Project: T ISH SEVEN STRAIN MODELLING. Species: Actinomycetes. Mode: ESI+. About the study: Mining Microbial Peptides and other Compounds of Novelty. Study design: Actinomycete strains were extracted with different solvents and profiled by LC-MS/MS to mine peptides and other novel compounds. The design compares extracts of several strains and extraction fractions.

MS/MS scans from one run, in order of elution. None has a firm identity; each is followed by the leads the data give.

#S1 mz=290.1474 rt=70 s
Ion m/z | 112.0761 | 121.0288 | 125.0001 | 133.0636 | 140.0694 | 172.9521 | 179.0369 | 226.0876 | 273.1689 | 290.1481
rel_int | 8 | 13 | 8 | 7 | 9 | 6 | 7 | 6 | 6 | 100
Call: Composition C13H21N3NaO3+; not identified further. This ion alone may not settle the call.

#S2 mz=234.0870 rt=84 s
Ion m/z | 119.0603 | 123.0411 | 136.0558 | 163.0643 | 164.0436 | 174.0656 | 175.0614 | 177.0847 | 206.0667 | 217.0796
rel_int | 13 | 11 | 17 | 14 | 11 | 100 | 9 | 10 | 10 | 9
annotation | C7H7N2+ | - | - | - | - | C9H8N3O+ (loss of C2H4O2) | - | - | - | -
Call: Best ion formula, uncertain: C11H12N3O3+.

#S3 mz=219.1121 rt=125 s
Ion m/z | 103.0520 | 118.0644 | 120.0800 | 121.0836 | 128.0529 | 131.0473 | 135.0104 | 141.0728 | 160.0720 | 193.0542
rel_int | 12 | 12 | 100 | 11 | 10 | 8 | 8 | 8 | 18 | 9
annotation | - | C8H8N+ | C8H10N+ (loss of C4H5NO2) | - | - | - | - | - | - | -
Call: Ion C12H15N2O2+, likely [M+H]+ of C12H14N2O2; structure open.

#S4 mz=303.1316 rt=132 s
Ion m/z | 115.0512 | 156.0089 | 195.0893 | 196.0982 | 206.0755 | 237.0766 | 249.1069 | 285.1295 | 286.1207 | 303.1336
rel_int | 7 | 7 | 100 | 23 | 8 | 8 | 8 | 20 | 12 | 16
annotation | C4H7N2O2+ | - | - | - | - | - | - | - | - | -
Call: Ion C16H19N2O4+, likely [M+H]+ of C16H18N2O4; structure open. This scan alone may not settle the call.
Possible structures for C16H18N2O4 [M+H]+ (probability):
Aspergillspin B, OCC(O)C(O)CC(O)c1nccc2c1[nH]c1ccccc12, p=44%
other, p=56%

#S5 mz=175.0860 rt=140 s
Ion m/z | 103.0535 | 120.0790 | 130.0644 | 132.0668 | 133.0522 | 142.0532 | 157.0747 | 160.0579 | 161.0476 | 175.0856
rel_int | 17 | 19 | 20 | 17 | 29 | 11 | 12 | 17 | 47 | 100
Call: Ion C10H11N2O+, likely [M+H]+ of C10H10N2O; structure open.

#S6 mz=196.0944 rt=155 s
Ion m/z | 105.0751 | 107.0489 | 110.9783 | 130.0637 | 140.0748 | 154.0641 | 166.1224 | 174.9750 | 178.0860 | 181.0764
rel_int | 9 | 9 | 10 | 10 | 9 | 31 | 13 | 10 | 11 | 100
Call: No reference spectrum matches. No confident formula.

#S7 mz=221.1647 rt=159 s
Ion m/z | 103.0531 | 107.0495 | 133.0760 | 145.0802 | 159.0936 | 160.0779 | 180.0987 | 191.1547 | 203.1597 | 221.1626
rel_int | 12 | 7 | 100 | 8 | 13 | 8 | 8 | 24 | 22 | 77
annotation | C8H7+ | C7H7O+ | C8H9N2+ (loss of C5H12O) | - | - | - | - | C12H19N2+ (loss of CH2O) | - | C13H21N2O+ (precursor)
Call: Ion C13H21N2O+, likely [M+H]+ of C13H20N2O; structure open.

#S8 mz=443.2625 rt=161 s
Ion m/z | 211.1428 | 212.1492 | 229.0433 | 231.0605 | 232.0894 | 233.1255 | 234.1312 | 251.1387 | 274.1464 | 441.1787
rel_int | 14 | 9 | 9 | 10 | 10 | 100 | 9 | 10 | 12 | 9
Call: Composition C22H36N4NaO4+; not identified further. This scan alone may not settle the call.

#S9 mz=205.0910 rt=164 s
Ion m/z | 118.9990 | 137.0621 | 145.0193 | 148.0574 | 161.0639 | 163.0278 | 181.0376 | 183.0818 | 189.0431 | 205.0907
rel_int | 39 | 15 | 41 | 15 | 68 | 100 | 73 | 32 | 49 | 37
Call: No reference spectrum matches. No confident formula.

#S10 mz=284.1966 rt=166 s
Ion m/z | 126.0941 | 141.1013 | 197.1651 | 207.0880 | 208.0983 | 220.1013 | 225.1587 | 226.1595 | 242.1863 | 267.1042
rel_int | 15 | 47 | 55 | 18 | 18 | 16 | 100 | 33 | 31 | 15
annotation | - | C7H13N2O+ | C11H21N2O+ (loss of C3H5NO2) | - | - | - | C12H21N2O2+ (loss of C2H5NO) | - | C12H24N3O2+ (loss of C2H2O) | -
Call: Best ion formula, uncertain: C14H26N3O3+.

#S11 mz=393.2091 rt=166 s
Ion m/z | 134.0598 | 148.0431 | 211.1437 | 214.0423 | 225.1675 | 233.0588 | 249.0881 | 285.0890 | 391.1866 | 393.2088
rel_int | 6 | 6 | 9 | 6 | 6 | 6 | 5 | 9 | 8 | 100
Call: Best ion formula, uncertain: C16H34NaO9+. This ion alone may not settle the call.

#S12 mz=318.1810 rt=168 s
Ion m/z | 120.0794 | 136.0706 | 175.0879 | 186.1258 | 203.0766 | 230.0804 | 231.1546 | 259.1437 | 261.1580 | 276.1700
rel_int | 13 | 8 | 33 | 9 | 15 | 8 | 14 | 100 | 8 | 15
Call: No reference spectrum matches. No confident formula. Neutral losses: C2H2O to 276.1700.

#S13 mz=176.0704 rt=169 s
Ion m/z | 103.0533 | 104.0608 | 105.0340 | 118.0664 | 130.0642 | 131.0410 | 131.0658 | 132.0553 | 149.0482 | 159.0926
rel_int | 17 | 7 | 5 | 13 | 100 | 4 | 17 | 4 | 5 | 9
annotation | C8H7+ (loss of C2H3NO2) | - | C7H5O+ (loss of C3H5NO) | - | C9H8N+ (loss of CH2O2) | - | - | - | - | -
Call: Ion C10H10NO2+, likely [M+H]+ of C10H9NO2; structure open. This scan alone may not settle the call.

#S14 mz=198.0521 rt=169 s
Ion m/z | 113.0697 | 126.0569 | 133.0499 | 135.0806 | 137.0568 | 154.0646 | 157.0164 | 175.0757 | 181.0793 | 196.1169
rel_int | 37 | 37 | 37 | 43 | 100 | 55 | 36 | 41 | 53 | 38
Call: Composition C10H9NNaO2+; not identified further. This ion alone may not settle the call. Some main peaks are unassigned, so the spectrum may be mixed.

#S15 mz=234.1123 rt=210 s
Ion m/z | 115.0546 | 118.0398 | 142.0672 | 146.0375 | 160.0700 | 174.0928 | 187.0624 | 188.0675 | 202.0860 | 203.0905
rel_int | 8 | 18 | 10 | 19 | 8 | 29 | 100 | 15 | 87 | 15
annotation | C9H7+ | - | - | - | - | - | - | - | C12H12NO2+ (loss of CH4O) | -
Call: Ion C13H16NO3+, likely [M+H]+ of C13H15NO3; structure open.

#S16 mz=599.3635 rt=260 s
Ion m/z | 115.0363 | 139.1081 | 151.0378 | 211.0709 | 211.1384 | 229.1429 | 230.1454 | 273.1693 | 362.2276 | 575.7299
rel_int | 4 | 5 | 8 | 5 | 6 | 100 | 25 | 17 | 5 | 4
annotation | - | - | C8H7O3+ | - | - | C12H21O4+ | - | C14H25O5+ | - | -
Call: Best ion formula, uncertain: C28H55O13+. This ion alone may not settle the call.

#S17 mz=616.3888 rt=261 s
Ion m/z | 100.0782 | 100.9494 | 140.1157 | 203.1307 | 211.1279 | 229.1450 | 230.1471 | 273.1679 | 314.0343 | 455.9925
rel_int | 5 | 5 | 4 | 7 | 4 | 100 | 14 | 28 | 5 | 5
annotation | - | - | - | - | - | - | - | C14H25O5+ | - | -
Call: Composition C28H58NO13+; not identified further. This scan alone may not settle the call.

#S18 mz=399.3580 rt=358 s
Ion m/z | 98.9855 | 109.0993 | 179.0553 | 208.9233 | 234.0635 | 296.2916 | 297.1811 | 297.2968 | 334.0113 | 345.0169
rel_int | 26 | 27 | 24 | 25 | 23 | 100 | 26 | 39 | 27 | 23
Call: Ion C23H47N2O3+, likely [M+H]+ of C23H46N2O3; structure open. Some main peaks are unassigned, so the spectrum may be mixed.

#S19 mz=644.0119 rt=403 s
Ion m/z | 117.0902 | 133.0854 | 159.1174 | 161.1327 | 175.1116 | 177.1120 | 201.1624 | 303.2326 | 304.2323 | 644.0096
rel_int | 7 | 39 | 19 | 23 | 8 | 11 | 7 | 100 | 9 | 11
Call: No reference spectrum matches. No confident formula. Small ions: 161.1327 C12H17+, 159.1174 C12H15+.

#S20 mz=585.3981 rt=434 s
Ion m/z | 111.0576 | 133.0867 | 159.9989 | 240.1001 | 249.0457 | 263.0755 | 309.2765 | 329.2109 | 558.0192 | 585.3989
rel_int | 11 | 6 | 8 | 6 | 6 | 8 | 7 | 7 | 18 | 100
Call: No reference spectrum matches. No confident formula.

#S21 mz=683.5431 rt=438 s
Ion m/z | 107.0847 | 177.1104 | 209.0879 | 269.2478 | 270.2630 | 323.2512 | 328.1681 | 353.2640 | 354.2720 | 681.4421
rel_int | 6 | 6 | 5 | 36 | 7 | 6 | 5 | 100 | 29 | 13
annotation | C8H11+ | - | - | C17H33O2+ | - | - | - | C19H38NaO4+ | - | -
Call: Best ion formula, uncertain: C38H76NaO8+. This scan alone may not settle the call.

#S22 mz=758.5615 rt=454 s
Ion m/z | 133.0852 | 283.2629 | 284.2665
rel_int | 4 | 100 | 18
annotation | - | C18H35O2+ | -
Call: Likely CCCCCCCCCCCCCCCC(=O)OCCOCCOCCOCCOCCOCCOCCOCCOCCOCCOCCO or a close isomer (C38H76O13, [M+NH4]+). Class: Fatty Acyls.
Possible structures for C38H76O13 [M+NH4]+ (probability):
CCCCCCCCCCCCCCCC(=O)OCCOCCOCCOCCOCCOCCOCCOCCOCCOCCOCCO, p=72%
other, p=28%

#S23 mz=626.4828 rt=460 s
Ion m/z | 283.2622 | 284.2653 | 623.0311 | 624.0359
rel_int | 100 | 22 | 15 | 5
annotation | C18H35O2+ | - | - | -
Call: [M+NH4]+ of C32H64O10; a weak lead is CCCCCCCCCCCCCCCC(=O)OCCOCCOCCOCCOCCOCCOCCOCCO or something close to it.
Possible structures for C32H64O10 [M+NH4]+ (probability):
CCCCCCCCCCCCCCCC(=O)OCCOCCOCCOCCOCCOCCOCCOCCO, p=69%
other, p=31%

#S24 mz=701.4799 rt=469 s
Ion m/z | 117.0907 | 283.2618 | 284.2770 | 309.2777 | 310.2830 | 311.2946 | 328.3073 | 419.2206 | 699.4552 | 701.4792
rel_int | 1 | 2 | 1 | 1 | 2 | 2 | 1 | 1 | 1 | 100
annotation | C6H13O2+ | C18H35O2+ | - | - | - | C20H39O2+ | - | C18H36NaO9+ | - | C36H70NaO11+ (precursor)
Call: Likely CCCCCCCCC=CCCCCCCCC(=O)OCCOCCOCCOCCOCCOCCOCCOCCOCCO or a close isomer (C36H70O11, [M+Na]+).
Possible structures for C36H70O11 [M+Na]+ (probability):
CCCCCCCCC=CCCCCCCCC(=O)OCCOCCOCCOCCOCCOCCOCCOCCOCCO, p=70%
other, p=30%

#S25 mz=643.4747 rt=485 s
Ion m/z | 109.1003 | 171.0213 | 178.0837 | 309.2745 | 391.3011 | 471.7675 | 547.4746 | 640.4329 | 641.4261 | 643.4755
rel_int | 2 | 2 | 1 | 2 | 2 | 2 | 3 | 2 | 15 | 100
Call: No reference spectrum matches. No confident formula.

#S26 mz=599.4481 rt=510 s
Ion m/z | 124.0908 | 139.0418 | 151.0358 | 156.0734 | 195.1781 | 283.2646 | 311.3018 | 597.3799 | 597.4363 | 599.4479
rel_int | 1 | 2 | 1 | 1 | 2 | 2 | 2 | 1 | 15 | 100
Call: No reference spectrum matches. No confident formula.

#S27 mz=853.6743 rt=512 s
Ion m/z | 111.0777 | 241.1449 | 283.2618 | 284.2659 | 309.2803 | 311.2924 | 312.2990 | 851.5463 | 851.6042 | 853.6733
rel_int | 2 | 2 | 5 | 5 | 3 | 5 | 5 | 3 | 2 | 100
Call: Best ion formula, uncertain: C48H94NaO10+. This ion alone may not settle the call.

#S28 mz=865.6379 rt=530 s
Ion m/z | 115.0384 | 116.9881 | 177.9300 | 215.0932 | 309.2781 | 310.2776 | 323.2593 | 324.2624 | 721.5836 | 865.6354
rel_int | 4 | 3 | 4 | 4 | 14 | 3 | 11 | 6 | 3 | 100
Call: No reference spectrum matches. No confident formula. Small ions: 115.0384 C5H7O3+.

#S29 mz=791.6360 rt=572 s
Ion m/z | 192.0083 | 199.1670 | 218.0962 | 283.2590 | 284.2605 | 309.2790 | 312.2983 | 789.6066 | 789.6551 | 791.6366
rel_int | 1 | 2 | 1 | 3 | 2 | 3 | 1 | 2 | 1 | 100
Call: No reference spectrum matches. No confident formula.

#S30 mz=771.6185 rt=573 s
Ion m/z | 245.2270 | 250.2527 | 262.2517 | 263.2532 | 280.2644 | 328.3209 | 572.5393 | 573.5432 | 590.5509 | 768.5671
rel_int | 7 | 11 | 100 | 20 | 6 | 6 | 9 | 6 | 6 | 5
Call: Likely the lipid HexCer 38:2;O3 (C44H83NO9, [M+H]+). What was isolated is the M+1 isotope of that ion.
